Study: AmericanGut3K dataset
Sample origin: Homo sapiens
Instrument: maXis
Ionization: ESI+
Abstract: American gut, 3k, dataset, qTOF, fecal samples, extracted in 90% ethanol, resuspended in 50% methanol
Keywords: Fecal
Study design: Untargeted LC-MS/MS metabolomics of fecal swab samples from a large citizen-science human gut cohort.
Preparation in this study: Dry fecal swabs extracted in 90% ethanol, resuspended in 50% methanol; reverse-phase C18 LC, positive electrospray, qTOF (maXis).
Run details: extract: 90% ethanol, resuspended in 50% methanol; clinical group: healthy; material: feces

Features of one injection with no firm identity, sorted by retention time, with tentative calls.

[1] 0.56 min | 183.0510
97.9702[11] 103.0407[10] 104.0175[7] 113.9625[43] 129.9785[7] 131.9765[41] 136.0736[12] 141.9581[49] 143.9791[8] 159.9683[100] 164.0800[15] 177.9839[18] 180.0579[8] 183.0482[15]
Reads as inorganic or metal-containing ion. Estimated probability 0.80.

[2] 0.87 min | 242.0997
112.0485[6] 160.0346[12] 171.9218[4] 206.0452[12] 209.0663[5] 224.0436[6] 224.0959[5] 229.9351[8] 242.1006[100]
Ion formula C9H17NNaO5+; adduct and structure open. This ion alone may not settle the call.

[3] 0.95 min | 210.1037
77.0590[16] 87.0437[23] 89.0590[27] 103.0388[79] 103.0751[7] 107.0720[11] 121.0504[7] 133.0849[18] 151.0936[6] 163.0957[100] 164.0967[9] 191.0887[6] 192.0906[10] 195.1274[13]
No confident match or formula.

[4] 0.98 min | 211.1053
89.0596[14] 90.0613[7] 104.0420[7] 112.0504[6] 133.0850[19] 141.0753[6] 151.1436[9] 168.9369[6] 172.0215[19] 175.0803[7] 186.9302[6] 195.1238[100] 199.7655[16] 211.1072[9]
Ion formula C8H16N2NaO3+; adduct and structure open. This ion alone may not settle the call. Much of the strong signal is not assigned to this ion.

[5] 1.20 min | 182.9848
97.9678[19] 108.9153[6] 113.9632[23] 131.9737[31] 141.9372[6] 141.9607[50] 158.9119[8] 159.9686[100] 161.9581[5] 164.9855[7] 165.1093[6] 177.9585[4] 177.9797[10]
Reads as inorganic or metal-containing ion. Estimated probability 0.80.

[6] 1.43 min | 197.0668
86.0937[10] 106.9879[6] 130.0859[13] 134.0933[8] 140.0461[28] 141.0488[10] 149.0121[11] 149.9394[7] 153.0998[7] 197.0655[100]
Best ion formula, uncertain: C7H9N4O3+.

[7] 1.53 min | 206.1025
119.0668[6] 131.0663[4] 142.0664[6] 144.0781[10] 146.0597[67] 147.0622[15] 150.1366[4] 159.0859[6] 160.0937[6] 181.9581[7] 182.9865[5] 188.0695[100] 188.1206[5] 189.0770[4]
Best ion formula, uncertain: C8H16NO5+. This ion alone may not settle the call.

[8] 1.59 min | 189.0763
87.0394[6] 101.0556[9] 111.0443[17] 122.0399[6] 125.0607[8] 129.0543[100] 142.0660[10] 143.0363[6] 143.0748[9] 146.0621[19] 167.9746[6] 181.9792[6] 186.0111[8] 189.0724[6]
Ion C8H13O5+, likely [M+H]+ of C8H12O5; structure open. Estimated probability 0.79.
Peak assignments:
m/z 111.0443 C6H7O2+ (loss of C2H6O3)
m/z 129.0543 C6H9O3+ (loss of C2H4O2)

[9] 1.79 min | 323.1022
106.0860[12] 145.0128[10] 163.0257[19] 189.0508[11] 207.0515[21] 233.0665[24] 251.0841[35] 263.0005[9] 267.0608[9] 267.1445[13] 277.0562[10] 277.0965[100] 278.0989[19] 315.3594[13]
Ion C18H15N2O4+, likely [M+H]+ of C18H14N2O4; structure open. A better scan would help confirm this. Estimated probability 0.77.
Peak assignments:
m/z 163.0257 C8H5NO3+•
m/z 207.0515 C10H9NO4+•
m/z 233.0665 C12H11NO4+•
m/z 277.0965 C17H13N2O2+ (loss of CH2O2)

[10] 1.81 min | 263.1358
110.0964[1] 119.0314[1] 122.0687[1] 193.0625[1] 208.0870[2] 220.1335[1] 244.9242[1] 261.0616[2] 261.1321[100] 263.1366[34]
Best ion formula, uncertain: C12H20N2NaO3+. This ion alone may not settle the call.

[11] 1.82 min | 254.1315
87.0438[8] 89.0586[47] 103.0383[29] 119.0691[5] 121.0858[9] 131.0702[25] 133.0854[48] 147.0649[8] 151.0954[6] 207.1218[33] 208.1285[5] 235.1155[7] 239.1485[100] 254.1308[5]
Low-mass fragments fit 119.0691 C5H11O3+.

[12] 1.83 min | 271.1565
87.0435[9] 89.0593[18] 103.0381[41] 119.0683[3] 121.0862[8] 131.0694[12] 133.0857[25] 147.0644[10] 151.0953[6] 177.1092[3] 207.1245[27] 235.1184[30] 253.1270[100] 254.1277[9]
Low-mass fragments fit 121.0862 C5H13O3+.

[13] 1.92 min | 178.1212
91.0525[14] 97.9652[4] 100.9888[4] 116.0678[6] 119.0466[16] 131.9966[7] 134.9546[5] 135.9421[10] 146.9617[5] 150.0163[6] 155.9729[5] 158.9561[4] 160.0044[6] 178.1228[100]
Ion formula C11H16NO+; adduct and structure open. A better scan would help confirm this.

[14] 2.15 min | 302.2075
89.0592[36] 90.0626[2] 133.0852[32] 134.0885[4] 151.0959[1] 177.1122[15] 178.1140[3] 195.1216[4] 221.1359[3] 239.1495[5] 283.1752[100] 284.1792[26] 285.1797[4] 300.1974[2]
Reads as magnesium adduct ion (MgC16H31O2Na+). Estimated probability 0.53.

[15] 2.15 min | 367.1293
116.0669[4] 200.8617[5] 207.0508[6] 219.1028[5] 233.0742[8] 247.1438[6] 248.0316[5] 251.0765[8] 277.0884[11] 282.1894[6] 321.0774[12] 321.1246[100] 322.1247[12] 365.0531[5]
Ion C20H19N2O5+, likely [M+H]+ of C20H18N2O5; structure open. A better scan would help confirm this. Estimated probability 0.74.
Peak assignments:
m/z 321.1246 C19H17N2O3+ (loss of CH2O2)

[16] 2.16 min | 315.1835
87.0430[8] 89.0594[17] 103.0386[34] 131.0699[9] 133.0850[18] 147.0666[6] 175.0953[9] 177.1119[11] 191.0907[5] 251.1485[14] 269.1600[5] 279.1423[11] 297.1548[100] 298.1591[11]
Reads as magnesium adduct ion (MgC15H31O3S+). Estimated probability 0.50.

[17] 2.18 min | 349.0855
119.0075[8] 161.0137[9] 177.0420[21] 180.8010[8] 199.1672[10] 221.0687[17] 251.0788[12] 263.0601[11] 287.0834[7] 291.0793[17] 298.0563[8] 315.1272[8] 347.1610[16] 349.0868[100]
Tentative formulas, best first: C16H17N2O5S+ 0.13.

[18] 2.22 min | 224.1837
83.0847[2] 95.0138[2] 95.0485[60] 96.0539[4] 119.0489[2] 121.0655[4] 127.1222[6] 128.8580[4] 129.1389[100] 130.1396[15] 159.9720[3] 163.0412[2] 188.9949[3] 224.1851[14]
Low-mass fragments fit 129.1389 C7H17N2+, 127.1222 C7H15N2+.

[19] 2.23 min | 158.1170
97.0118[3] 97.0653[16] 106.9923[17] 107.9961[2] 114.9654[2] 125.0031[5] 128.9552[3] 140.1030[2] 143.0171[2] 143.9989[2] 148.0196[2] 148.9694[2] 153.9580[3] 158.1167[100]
Ion formula C8H16NO2+; adduct and structure open. A better scan would help confirm this.

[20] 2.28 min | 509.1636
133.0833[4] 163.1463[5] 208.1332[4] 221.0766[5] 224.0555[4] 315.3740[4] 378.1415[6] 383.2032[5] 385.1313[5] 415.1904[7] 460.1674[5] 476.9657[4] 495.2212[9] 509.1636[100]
Best ion formula, uncertain: C22H30NaO12+. A better scan would help confirm this.

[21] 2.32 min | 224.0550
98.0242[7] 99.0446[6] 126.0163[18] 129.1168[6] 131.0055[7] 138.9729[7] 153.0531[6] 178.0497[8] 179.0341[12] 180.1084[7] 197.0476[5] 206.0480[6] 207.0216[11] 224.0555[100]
Neutral losses: CH3NO to 179.0341, CH2O2 to 178.0497. Low-mass fragments fit 99.0446 C5H7O2+, 98.0242 C4H4NO2+.

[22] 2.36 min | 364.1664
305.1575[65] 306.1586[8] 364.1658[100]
Ion formula C21H22N3O3+; adduct and structure open. A better scan would help confirm this.

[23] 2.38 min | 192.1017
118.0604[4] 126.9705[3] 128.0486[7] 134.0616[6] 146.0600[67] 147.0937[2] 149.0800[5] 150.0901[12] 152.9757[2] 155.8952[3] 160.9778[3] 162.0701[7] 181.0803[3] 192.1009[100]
Best ion formula, uncertain: C11H14NO2+. A better scan would help confirm this. Estimated probability 0.87.
Peak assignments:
m/z 128.0486 C9H6N+ (loss of C2H8O2)
m/z 146.0600 C9H8NO+ (loss of C2H6O)
m/z 150.0901 C9H12NO+ (loss of C2H2O)
m/z 192.1009 C11H14NO2+ precursor

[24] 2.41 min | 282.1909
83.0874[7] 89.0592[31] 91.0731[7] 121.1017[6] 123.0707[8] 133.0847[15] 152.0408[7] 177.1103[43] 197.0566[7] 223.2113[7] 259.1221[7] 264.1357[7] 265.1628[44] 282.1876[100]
Neutral losses: NH3 to 265.1628. Low-mass fragments fit 121.1017 C9H13+, 89.0592 C4H9O2+. Possible markers: 89.0592 (polyethylene glycol unit).

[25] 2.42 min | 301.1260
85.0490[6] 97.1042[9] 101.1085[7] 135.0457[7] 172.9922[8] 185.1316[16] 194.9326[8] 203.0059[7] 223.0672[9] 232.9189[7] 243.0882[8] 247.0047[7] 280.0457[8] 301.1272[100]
Ion formula C12H22NaO7+; adduct and structure open. This ion alone may not settle the call.

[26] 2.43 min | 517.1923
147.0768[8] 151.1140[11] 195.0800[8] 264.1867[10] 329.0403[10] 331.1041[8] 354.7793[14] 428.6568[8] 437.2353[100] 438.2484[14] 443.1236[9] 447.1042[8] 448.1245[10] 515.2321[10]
Best ion formula, uncertain: C18H38NaO13S+. This ion alone may not settle the call. Estimated probability 0.71.
Peak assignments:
m/z 331.1041 C11H23O9S+
m/z 437.2353 C18H38NaO10+ (loss of SO3)

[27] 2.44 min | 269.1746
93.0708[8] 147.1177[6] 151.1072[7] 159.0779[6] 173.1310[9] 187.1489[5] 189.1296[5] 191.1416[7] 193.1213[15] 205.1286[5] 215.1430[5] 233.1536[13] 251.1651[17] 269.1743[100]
Neutral losses: 2 H2O to 233.1536, 3 H2O to 215.1430. Tentative formulas, best first: C15H25O4+ 0.93. If right, neutral C15H24O4, [M+H]+. Under C15H25O4+: assigned ions: 251.1651 C15H23O3+, 233.1536 C15H21O2+, 215.1430 C15H19O+, 193.1213 C12H17O2+, 191.1416 C13H19O+, 173.1310 C13H17+.

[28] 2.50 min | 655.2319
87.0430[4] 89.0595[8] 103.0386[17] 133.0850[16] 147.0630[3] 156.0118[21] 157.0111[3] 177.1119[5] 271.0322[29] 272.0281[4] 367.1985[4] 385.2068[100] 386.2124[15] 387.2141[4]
Low-mass fragments fit 103.0386 C4H7O3+, 89.0595 C4H9O2+.

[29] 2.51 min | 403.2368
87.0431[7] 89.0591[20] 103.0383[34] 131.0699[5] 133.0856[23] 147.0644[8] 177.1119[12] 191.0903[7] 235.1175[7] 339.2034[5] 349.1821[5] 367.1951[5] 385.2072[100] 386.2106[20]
Reads as magnesium adduct ion (MgC14H36N4O6Na+). Estimated probability 0.73.
